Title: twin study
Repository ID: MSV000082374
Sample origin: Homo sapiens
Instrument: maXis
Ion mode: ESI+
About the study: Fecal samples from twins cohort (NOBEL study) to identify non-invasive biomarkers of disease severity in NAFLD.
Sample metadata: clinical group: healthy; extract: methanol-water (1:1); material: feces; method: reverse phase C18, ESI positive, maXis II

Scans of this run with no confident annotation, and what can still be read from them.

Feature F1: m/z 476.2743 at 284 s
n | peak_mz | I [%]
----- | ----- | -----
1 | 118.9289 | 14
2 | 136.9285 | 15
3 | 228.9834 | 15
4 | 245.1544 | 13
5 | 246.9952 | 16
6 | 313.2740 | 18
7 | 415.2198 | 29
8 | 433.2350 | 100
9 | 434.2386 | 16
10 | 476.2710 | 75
The ion is C21H44NNaO7P+.

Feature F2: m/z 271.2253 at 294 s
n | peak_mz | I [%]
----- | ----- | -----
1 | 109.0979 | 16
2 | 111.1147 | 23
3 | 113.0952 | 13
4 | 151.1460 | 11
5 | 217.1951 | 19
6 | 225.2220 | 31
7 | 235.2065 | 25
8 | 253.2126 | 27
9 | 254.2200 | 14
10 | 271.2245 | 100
Tentative composition C16H31O3+. A better scan would help confirm this.

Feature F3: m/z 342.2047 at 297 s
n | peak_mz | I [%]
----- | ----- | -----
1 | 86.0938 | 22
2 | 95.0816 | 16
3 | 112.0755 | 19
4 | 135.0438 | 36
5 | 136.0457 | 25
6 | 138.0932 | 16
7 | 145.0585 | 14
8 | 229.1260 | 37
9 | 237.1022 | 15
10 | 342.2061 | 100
Tentative composition C21H28NO3+. Some main peaks are unassigned, so the spectrum may be mixed.

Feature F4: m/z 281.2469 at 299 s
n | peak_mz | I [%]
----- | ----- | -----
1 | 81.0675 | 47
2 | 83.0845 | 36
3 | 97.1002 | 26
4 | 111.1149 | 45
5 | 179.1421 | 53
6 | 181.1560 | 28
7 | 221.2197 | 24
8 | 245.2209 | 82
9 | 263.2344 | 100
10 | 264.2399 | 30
The ion is C18H33O2+. Some main peaks are unassigned, so the spectrum may be mixed.

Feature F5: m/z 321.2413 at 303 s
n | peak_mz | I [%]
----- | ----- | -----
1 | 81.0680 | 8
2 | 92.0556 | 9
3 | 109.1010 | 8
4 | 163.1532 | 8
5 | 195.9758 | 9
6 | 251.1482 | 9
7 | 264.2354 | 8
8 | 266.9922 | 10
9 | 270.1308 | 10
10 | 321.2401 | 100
Tentative composition C20H33O3+. A better scan would help confirm this.

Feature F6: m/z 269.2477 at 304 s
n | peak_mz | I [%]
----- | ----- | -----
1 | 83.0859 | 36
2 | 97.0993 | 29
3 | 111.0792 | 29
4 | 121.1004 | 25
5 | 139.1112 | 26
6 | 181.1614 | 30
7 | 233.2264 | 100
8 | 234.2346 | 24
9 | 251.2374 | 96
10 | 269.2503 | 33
The ion is C17H33O2+.

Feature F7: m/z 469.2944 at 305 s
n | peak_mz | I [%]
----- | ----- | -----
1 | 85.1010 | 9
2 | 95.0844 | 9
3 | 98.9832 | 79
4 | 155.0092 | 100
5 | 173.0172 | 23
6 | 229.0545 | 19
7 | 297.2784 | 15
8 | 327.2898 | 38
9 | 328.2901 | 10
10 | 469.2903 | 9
A weak lead: LPG O-16:1, C22H45O8P, [M+H]+. A better scan would help confirm this. (p = 0.55).
Peaks:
  m/z 85.1010 C6H13+
  m/z 95.0844 C7H11+
  m/z 98.9832 H4O4P+
  m/z 155.0092 C3H8O5P+
  m/z 297.2784 C19H37O2+
  m/z 469.2903 precursor

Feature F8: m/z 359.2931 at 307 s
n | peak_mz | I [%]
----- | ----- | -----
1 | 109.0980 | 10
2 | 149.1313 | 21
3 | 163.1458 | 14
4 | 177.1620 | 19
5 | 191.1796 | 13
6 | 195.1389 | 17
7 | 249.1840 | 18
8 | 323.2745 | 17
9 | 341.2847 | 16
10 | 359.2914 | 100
The ion is C24H39O2+. A better scan would help confirm this.

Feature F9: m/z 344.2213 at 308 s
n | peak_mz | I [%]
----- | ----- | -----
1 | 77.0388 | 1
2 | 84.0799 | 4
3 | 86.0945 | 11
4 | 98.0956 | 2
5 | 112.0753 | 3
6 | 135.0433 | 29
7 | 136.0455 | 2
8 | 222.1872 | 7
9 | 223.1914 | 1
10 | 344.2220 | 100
Tentatively Piperolein B, O=C(CCCCCCC=Cc1ccc2c(c1)OCO2)N1CCCCC1 (C21H29NO3, [M+H]+). (p = 0.55).
Ranked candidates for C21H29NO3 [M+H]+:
  Piperolein B, O=C(CCCCCCC=Cc1ccc2c(c1)OCO2)N1CCCCC1 (55%)
  other (45%)
Peaks:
  m/z 77.0388 C6H5+
  m/z 84.0799 C5H10N+
  m/z 98.0956 C6H12N+
  m/z 112.0753 C6H10NO+
  m/z 135.0433 C8H7O2+
  m/z 344.2220 precursor

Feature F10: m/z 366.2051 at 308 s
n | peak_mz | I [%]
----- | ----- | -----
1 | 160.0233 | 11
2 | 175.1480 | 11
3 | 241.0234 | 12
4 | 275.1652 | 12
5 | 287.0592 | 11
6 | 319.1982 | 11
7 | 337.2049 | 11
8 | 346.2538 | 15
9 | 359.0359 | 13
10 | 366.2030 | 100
Tentative composition C21H29NNaO3+. This ion alone may not settle the call.

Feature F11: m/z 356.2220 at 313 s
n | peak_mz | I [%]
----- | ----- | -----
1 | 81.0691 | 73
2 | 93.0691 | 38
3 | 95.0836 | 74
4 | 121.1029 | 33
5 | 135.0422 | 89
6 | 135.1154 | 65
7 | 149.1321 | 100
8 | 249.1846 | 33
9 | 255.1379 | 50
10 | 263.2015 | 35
Tentative composition C22H30NO3+. (p = 0.62).
Peaks:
  m/z 81.0691 C6H9+
  m/z 93.0691 C7H9+
  m/z 135.0422 C8H7O2+
  m/z 135.1154 C10H15+
  m/z 149.1321 C11H17+
  m/z 249.1846 C16H25O2+
  m/z 255.1379 C17H19O2+

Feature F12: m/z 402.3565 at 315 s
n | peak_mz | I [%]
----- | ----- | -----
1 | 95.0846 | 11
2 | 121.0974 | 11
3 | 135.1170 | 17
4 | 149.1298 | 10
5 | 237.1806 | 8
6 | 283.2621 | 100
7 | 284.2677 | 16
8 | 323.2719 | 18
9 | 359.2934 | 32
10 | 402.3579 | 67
[M]+ of C23H48NO4; a weak lead is 2-hexadecanoyloxyethyl-bis(2-hydroxyethyl)-methylazanium, CCCCCCCCCCCCCCCC(=O)OCC[N+](C)(CCO)CCO or something close to it. A better scan would help confirm this. (p = 0.64).
Ranked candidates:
  2-hexadecanoyloxyethyl-bis(2-hydroxyethyl)-methylazanium, CCCCCCCCCCCCCCCC(=O)OCC[N+](C)(CCO)CCO as [M]+ (64%)
  2-[2-[2-(methylamino)ethoxy]ethoxy]ethyl hexadecanoate, CCCCCCCCCCCCCCCC(=O)OCCOCCOCCNC as [M+H]+ (3%)
  other (33%)
Peaks:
  m/z 95.0846 C7H11+
  m/z 135.1170 C10H15+
  m/z 283.2621 C18H35O2+
  m/z 402.3579 precursor

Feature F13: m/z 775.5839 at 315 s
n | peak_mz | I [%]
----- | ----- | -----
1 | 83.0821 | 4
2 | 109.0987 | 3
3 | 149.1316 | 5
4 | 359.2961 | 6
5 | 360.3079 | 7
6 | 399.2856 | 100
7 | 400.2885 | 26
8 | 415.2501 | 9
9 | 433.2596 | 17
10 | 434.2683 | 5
Tentative composition C48H80NaO6+. A better scan would help confirm this. (p = 0.82).
Peaks:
  m/z 149.1316 C11H17+

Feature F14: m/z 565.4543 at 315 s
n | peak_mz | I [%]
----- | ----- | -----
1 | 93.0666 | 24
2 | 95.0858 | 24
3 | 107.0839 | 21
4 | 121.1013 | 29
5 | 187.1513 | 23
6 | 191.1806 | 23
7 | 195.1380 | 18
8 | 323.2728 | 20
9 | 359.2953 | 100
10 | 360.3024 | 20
Fragments with one fitting formula: 121.1013 C9H13+, 95.0858 C7H11+.

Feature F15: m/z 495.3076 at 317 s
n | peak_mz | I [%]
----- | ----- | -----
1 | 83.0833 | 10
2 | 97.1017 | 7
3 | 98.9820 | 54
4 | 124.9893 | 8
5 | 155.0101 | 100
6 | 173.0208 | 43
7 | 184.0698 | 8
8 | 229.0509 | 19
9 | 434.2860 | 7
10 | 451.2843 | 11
Tentative composition C24H48O8P+. (p = 0.55).
Peaks:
  m/z 155.0101 C3H8O5P+
  m/z 173.0208 C3H10O6P+

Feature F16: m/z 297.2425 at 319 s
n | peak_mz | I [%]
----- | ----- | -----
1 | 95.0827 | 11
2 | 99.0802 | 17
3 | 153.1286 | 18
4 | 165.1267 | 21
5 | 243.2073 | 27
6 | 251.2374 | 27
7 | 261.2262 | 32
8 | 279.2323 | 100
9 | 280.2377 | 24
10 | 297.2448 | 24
Tentative composition C18H33O3+. A better scan would help confirm this.

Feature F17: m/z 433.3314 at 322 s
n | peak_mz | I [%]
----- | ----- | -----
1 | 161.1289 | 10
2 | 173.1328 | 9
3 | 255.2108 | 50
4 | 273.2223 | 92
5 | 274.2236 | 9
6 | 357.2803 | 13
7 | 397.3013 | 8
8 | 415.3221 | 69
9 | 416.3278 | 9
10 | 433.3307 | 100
The ion is C27H45O4+. A better scan would help confirm this.

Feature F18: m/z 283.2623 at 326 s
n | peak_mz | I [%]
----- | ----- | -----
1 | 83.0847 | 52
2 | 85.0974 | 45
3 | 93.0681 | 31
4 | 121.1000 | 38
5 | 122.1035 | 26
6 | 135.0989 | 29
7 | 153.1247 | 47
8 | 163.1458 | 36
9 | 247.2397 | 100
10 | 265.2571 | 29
The ion is C18H35O2+. Some main peaks are unassigned, so the spectrum may be mixed.

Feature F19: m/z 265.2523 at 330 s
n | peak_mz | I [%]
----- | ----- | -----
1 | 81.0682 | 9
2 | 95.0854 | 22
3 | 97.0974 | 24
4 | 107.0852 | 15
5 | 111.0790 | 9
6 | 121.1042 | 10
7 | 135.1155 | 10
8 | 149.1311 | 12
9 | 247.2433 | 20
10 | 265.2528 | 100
The ion is C18H33O+.

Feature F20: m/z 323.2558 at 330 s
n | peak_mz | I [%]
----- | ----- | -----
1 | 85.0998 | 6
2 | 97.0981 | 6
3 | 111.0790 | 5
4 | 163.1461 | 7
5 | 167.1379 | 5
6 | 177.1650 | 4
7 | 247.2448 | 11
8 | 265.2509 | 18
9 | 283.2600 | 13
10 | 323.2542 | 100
Tentative composition C18H36NaO3+. (p = 0.85).
Peaks:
  m/z 85.0998 C6H13+
  m/z 111.0790 C7H11O+
  m/z 265.2509 C18H33O+ loss of H3NaO2
  m/z 283.2600 C18H35O2+ loss of HNaO
  m/z 323.2542 precursor

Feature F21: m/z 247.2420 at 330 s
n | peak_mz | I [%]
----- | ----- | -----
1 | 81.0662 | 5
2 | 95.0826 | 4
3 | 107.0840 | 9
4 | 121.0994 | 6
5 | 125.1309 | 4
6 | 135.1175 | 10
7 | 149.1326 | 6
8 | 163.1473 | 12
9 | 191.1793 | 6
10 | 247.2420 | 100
Tentative composition C18H31+. A better scan would help confirm this.

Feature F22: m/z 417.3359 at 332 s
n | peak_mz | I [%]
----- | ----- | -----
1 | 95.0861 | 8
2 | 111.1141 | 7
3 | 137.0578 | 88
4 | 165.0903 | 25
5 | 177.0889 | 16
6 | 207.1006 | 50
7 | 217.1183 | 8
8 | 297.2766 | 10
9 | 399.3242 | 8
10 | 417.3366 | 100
The ion is C27H45O3+. A better scan would help confirm this. (p = 0.92).
Peaks:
  m/z 165.0903 C10H13O2+
  m/z 177.0889 C11H13O2+
  m/z 207.1006 C12H15O3+
  m/z 297.2766 C19H37O2+
  m/z 399.3242 C27H43O2+ loss of H2O
  m/z 417.3366 precursor

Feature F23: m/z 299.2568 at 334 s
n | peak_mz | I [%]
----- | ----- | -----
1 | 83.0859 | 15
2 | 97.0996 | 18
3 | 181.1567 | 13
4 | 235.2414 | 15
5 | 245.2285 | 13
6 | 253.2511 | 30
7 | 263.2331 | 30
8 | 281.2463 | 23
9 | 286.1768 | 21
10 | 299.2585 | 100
The ion is C18H35O3+.

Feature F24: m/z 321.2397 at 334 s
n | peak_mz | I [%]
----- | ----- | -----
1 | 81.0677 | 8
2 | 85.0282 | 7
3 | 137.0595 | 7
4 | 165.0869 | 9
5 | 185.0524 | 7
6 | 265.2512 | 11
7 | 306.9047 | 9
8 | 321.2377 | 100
Tentative composition C18H34NaO3+. (p = 0.64).
Peaks:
  m/z 85.0282 C4H5O2+
  m/z 165.0869 C8H14NaO2+
  m/z 321.2377 precursor

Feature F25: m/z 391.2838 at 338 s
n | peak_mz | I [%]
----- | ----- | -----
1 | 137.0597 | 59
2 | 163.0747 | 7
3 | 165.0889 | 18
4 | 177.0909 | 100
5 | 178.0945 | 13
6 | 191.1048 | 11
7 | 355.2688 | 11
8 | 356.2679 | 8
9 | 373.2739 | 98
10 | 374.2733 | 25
Likely formula C24H38O4 ([M+H]+, ion C24H39O4+). (p = 0.80).
Peaks:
  m/z 137.0597 C8H9O2+
  m/z 163.0747 C10H11O2+
  m/z 177.0909 C11H13O2+
  m/z 191.1048 C12H15O2+
  m/z 373.2739 C24H37O3+ loss of H2O

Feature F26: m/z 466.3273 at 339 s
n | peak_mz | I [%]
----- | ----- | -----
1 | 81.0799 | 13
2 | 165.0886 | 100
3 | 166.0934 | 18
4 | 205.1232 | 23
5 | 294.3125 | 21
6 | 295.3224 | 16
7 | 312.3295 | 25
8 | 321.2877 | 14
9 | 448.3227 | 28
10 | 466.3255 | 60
The ion is C23H49NO6P+. A better scan would help confirm this.

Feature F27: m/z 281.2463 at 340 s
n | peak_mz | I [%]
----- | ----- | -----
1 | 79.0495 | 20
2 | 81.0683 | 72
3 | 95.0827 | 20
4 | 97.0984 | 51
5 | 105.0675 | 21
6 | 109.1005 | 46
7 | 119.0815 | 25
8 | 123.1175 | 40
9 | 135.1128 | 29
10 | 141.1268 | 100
The ion is C18H33O2+. Some main peaks are unassigned, so the spectrum may be mixed.

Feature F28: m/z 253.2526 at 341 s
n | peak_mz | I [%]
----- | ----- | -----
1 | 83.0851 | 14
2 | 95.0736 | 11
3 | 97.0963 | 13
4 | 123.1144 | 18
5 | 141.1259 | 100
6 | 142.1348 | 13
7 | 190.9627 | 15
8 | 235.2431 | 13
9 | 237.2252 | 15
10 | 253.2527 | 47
Tentative composition C17H33O+. (p = 0.87).
Ranked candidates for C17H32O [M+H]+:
  Siphonarienone, CCCC(C)CC(C)CC(C)C=C(C)C(=O)CC (17%)
  heptadec-16-en-2-one, C=CCCCCCCCCCCCCCC(C)=O (6%)
  heptadec-16-en-7-one, C=CCCCCCCCCC(=O)CCCCCC (6%)
  other (71%)
Peaks:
  m/z 83.0851 C6H11+
  m/z 141.1259 C9H17O+
  m/z 253.2527 precursor

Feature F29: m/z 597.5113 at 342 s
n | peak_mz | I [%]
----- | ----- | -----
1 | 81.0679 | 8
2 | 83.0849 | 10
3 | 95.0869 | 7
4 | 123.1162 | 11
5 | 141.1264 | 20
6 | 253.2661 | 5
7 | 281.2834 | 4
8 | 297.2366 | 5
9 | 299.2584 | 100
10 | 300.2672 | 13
Tentative composition C36H69O6+. A better scan would help confirm this.

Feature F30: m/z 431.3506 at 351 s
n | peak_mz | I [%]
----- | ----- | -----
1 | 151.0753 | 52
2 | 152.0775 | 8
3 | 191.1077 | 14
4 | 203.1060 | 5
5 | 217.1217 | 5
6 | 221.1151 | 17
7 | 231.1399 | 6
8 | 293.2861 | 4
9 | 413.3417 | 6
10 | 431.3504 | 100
Tentative composition C28H47O3+. A better scan would help confirm this. (p = 0.88).
Peaks:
  m/z 151.0753 C9H11O2+
  m/z 203.1060 C13H15O2+
  m/z 217.1217 C14H17O2+
  m/z 221.1151 C13H17O3+
  m/z 413.3417 C28H45O2+ loss of H2O
  m/z 431.3504 precursor

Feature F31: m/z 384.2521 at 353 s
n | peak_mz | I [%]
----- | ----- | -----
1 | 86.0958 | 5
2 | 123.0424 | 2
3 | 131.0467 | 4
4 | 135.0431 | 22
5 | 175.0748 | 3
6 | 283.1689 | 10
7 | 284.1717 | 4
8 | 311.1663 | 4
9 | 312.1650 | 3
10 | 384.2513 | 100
[M+H]+ of C24H33NO3; probably guineensine, CC(C)CNC(=O)C=CC=CCCCCCCC=Cc1ccc2c(c1)OCO2 or a near isomer. Likely class: Benzodioxoles. (p = 0.88).
Ranked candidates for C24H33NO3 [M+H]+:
  guineensine, CC(C)CNC(=O)C=CC=CCCCCCCC=Cc1ccc2c(c1)OCO2 (26%)
  CCC(C)NC(=O)C=CC=CCCCCCCC=Cc1ccc2c(c1)OCO2 (13%)
  CC(C)CNC(=O)C=CC=CCCCCC=CCCc1ccc2c(c1)OCO2 (in silico) (3%)
  other (58%)
Peaks:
  m/z 86.0958 C5H12N+
  m/z 123.0424 C7H7O2+
  m/z 135.0431 C8H7O2+
  m/z 175.0748 C11H11O2+
  m/z 283.1689 C19H23O2+
  m/z 384.2513 precursor

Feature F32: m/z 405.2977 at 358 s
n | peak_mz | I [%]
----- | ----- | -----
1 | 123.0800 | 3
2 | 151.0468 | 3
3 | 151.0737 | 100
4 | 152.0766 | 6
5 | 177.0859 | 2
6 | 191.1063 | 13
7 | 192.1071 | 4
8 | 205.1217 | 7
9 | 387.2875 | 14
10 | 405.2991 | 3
[M+H]+ of C25H40O4; a weak lead is 11'-Carboxy-gamma-chromanol, Cc1c(O)cc2c(c1C)OC(C)(CCCC(C)CCCC(C)CCC(=O)O)CC2 or something close to it. (p = 0.69).
Ranked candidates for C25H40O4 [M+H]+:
  11'-Carboxy-gamma-chromanol, Cc1c(O)cc2c(c1C)OC(C)(CCCC(C)CCCC(C)CCC(=O)O)CC2 (69%)
  other (31%)
Peaks:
  m/z 151.0737 C9H11O2+
  m/z 191.1063 C12H15O2+
  m/z 205.1217 C13H17O2+
  m/z 387.2875 C25H39O3+ loss of H2O
  m/z 405.2991 precursor

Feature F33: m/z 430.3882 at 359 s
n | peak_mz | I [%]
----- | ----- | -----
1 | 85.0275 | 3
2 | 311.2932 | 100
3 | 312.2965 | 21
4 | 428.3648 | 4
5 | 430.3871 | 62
[M]+ of C25H52NO4; a weak lead is bis(2-hydroxyethyl)-methyl-(2-octadecanoyloxyethyl)azanium, CCCCCCCCCCCCCCCCCC(=O)OCC[N+](C)(CCO)CCO or something close to it. (p = 0.62).
Ranked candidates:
  bis(2-hydroxyethyl)-methyl-(2-octadecanoyloxyethyl)azanium, CCCCCCCCCCCCCCCCCC(=O)OCC[N+](C)(CCO)CCO as [M]+ (62%)
  2-(2-prop-2-enoxyethoxy)ethyl octadecanoate, C=CCOCCOCCOC(=O)CCCCCCCCCCCCCCCCC as [M+NH4]+ (4%)
  2-[2-[2-(methylamino)ethoxy]ethoxy]ethyl octadecanoate, CCCCCCCCCCCCCCCCCC(=O)OCCOCCOCCNC as [M+H]+ (3%)
  other (31%)
Peaks:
  m/z 311.2932 C20H39O2+
  m/z 430.3871 precursor

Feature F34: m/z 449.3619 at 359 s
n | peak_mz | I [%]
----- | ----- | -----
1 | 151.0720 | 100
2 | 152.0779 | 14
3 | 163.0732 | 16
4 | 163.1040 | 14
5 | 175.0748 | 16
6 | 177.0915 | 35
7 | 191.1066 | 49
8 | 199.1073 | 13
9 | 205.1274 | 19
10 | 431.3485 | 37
Tentative composition C28H49O4+. Some main peaks are unassigned, so the spectrum may be mixed.
